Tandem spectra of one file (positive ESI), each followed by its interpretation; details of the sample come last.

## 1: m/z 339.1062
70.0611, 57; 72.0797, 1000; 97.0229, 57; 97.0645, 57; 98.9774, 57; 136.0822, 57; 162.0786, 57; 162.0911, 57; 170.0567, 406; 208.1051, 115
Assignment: Best ion formula, uncertain: C8H25N2O8P2+. This ion alone may not settle the call. Estimated probability 0.61. RT 477 s.
Peak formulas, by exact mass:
  m/z 72.0797 C4H10N+
  m/z 97.0645 C6H9O+
  m/z 170.0567 C4H13NO4P+

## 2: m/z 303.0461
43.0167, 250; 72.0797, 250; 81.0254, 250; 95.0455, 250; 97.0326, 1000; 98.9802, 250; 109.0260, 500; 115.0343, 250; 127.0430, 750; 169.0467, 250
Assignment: Best ion formula, uncertain: C8H16O10P+. A better scan would help confirm this. Much of the strong signal is not assigned to this ion. RT 477 s.

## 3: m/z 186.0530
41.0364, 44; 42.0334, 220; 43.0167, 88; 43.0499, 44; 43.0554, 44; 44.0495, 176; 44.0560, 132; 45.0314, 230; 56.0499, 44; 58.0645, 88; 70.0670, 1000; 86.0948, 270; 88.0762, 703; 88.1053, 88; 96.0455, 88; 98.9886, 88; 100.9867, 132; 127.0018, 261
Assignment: Composition C4H13NO5P+; not identified further. Much of the strong signal is not assigned to this ion. The spectrum may be mixed. RT 478 s.

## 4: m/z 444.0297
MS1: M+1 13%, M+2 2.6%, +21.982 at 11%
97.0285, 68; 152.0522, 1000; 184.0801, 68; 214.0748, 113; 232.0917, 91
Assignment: Tentatively Guanosine diphosphate, Nc1nc(=O)c2ncn(C3OC(COP(=O)(O)OP(=O)(O)O)C(O)C3O)c2[nH]1 (C10H15N5O11P2, [M+H]+). RT 478 s.

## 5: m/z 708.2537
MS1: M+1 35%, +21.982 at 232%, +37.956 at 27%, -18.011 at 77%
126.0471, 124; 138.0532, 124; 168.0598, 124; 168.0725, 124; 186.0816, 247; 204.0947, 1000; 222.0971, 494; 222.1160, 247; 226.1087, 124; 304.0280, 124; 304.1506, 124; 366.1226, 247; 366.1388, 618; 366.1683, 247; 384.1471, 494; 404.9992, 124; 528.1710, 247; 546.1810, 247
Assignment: Best ion formula, uncertain: C26H46NO21+. This ion alone may not settle the call. Estimated probability 0.76. RT 478 s.
Peak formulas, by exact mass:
  m/z 222.0971 C8H16NO6+
  m/z 226.1087 C11H16NO4+
  m/z 304.0280 C10H10NO10+
  m/z 366.1226 C10H24NO13+
  m/z 366.1388 C14H24NO10+
  m/z 366.1683 C22H24NO4+
  m/z 384.1471 C14H26NO11+
  m/z 404.9992 C6H13O20+
  m/z 528.1710 C23H30NO13+
  m/z 546.1810 C23H32NO14+

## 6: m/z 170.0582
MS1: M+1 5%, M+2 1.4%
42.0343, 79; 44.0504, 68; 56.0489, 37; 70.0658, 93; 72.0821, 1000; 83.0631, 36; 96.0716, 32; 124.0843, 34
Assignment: Neutral losses: H3PO4 to 72.0821. By mass alone: 70.0658 C4H8N+, 44.0504 C2H6N+, 42.0343 C2H4N+. RT 479 s.

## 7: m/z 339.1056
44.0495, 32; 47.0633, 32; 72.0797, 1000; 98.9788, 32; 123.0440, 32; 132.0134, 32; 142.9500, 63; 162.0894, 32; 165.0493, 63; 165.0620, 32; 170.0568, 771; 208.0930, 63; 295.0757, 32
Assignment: The ion at 170.0568 would be the monomer if this is a proton-bound dimer. Ranked ion formulas (unconfirmed): C10H20N4O7P+ (81% of fragment height). By mass alone: 72.0797 C4H10N+. RT 479 s.

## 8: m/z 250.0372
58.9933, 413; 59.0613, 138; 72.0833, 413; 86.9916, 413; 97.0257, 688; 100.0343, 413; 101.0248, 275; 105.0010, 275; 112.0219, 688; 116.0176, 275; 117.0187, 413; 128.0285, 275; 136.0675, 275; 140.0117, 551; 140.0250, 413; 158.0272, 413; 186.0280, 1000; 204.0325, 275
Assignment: Best ion formula, uncertain: C8H12NO6S+. The spectrum may be mixed. RT 479 s.

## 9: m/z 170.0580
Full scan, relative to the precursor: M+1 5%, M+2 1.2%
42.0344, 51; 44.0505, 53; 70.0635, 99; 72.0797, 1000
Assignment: [M+H]+ of C4H12NO4P, probably Demanyl phosphate, CN(C)CCOP(=O)(O)O. Estimated probability 0.79. RT 480 s.
Peak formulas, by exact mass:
  m/z 42.0344 C2H4N+
  m/z 44.0505 C2H6N+
  m/z 72.0797 C4H10N+ (H3PO4 lost)
Ranked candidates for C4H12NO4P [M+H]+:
  79% Demanyl phosphate, CN(C)CCOP(=O)(O)O
  21% not listed

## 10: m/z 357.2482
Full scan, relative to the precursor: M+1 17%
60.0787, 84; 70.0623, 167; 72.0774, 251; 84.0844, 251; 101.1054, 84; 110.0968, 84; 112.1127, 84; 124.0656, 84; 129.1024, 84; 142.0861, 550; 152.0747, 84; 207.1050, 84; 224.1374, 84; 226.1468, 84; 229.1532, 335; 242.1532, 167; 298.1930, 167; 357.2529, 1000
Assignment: By mass alone: 112.1127 C7H14N+, 110.0968 C7H12N+. RT 480 s.

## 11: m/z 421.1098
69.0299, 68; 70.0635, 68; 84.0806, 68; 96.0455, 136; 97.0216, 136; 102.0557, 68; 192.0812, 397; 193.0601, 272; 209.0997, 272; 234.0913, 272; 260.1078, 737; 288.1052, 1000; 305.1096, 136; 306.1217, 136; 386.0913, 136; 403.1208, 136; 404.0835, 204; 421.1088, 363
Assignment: Neutral losses: NH3 to 404.0835. By mass alone: 102.0557 C4H8NO2+, 96.0455 C5H6NO+, 84.0806 C5H10N+. RT 480 s.

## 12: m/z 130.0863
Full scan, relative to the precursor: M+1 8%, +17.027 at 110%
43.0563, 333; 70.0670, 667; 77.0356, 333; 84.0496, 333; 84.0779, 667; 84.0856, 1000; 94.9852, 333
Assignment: Composition C6H12NO2+; not identified further. Much of the strong signal is not assigned to this ion. RT 482 s.

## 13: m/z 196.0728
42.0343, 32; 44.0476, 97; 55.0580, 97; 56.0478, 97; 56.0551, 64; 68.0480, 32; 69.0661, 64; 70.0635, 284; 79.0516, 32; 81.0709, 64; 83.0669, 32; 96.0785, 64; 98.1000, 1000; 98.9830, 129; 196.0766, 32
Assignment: Best ion formula, uncertain: C6H15NO4P+. The call may need more than this one scan. Much of the strong signal is not assigned to this ion. RT 482 s.

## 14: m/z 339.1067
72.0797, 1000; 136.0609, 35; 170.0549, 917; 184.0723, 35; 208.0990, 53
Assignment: Tentatively Demanyl phosphate, CN(C)CCOP(=O)(O)O (C4H12NO4P, [2M+H]+). Likely class: Organic phosphoric acids and derivatives. This ion alone may not settle the call. Estimated probability 0.69. RT 482 s.
Peak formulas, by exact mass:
  m/z 72.0797 C4H10N+

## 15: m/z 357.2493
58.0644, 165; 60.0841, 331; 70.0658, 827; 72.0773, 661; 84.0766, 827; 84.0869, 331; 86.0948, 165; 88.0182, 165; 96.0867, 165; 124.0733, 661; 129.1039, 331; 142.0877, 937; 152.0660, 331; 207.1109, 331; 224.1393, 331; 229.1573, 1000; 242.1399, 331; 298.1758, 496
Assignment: Best ion formula, uncertain: C17H33N4O4+. The call may need more than this one scan. Estimated probability 0.81. RT 482 s.
Peak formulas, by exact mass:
  m/z 58.0644 C3H8N+
  m/z 70.0658 C4H8N+
  m/z 152.0660 C3H10N3O4+
  m/z 224.1393 C11H18N3O2+
  m/z 242.1399 C12H20NO4+
  m/z 298.1758 C14H24N3O4+ (C3H9N lost)

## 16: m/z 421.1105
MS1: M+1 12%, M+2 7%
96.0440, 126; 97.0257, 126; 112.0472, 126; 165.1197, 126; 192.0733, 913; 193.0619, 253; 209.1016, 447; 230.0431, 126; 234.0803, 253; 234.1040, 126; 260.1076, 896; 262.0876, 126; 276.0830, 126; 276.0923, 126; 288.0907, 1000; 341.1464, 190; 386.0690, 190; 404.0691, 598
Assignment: Best ion formula, uncertain: C10H28N2NaO10P2+. This ion alone may not settle the call. RT 482 s.

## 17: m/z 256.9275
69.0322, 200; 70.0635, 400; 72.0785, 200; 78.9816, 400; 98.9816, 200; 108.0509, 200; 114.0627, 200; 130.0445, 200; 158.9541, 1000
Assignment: Reads as inorganic or metal-containing ion. A better scan would help confirm this. Estimated probability 0.78. The spectrum may be mixed. RT 483 s.

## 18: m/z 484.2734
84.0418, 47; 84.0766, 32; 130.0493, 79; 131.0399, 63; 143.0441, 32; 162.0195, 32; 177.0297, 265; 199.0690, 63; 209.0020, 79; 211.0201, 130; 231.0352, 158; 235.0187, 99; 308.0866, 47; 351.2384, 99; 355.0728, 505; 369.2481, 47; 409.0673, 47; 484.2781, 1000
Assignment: By mass alone: 143.0441 C5H7N2O3+, 130.0493 C5H8NO3+. RT 483 s.

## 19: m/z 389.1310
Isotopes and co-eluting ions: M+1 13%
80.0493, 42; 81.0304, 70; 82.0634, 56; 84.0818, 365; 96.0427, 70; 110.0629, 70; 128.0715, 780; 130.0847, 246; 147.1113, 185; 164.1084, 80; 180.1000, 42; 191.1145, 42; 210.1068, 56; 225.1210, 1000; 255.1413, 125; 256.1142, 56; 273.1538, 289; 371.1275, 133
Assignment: Best ion formula, uncertain: C12H26N2O10P+. A better scan would help confirm this. Estimated probability 0.81. RT 485 s.
Peak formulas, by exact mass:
  m/z 80.0493 C5H6N+
  m/z 84.0818 C5H10N+
  m/z 128.0715 C6H10NO2+
  m/z 147.1113 C6H15N2O2+
  m/z 255.1413 C10H23O7+

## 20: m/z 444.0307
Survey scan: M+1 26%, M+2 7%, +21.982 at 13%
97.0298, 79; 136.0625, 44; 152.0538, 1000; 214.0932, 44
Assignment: [M+H]+ of C10H15N5O11P2, probably Guanosine diphosphate, Nc1nc(=O)c2ncn(C3OC(COP(=O)(O)OP(=O)(O)O)C(O)C3O)c2[nH]1. Likely class: Purine nucleotides. Estimated probability 0.71. RT 486 s.
Ranked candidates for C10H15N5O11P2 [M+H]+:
  71% Guanosine diphosphate, Nc1nc(=O)c2ncn(C3OC(COP(=O)(O)OP(=O)(O)O)C(O)C3O)c2[nH]1
  29% not listed

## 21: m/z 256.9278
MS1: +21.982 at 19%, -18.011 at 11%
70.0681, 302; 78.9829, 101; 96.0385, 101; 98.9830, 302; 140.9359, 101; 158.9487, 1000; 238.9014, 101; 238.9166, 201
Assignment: Reads as inorganic or metal-containing ion. Estimated probability 0.80. RT 487 s.

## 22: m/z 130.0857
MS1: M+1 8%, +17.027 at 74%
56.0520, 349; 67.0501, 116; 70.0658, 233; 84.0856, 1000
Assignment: [M+H]+ of C6H11NO2, probably Pipecolic acid, O=C(O)C1CCCCN1. Much of the strong signal is not assigned to this ion. RT 488 s.

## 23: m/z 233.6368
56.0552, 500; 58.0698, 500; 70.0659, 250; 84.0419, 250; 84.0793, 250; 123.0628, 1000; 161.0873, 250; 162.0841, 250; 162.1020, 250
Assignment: Unknown. The spectrum may be mixed. RT 488 s.

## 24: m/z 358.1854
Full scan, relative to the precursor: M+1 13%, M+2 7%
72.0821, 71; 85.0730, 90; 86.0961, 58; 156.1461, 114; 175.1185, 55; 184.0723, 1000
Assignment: Ranked ion formulas (unconfirmed): C17H28NO7+ (48% of fragment height). By mass alone: 86.0961 C5H12N+. RT 490 s.

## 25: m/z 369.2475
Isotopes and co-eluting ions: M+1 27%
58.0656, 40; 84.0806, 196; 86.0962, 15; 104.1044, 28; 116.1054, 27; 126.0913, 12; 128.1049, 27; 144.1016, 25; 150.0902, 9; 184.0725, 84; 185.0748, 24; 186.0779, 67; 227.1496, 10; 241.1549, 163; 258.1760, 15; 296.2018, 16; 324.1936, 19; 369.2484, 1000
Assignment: By mass alone: 86.0962 C5H12N+, 84.0806 C5H10N+, 58.0656 C3H8N+. Possible markers: 84.0806 (lysine or pipecolate immonium). RT 491 s.

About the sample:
Sample origin: Homo sapiens
Mass spectrometer: ABI Sciex 6600 TripleTOF
Sample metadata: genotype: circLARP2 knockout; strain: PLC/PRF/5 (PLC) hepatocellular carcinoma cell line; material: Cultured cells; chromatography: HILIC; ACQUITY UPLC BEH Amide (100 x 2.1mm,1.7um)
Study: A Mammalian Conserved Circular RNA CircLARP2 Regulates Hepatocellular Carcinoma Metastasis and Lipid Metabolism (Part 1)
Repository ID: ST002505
